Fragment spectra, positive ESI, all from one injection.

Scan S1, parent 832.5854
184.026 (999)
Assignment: Tentative composition C48H83NO8P+. A better scan would help confirm this. RT = 1097 s

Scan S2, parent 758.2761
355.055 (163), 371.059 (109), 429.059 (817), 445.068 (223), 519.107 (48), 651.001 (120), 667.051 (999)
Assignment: Likely siloxane background ion. A better scan would help confirm this. RT = 1100 s

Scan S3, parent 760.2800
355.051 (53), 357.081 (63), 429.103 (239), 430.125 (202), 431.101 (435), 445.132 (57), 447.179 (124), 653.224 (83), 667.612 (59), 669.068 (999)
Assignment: Likely siloxane background ion. A better scan would help confirm this. RT = 1100 s

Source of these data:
Source: Homo sapiens
MS platform: LTQ Velos ETD
Sample: material: cerebrospinal fluid; method: lipidomics LC-MS/MS positive mode; clinical group: reference population (no known metabolic disease)
Study: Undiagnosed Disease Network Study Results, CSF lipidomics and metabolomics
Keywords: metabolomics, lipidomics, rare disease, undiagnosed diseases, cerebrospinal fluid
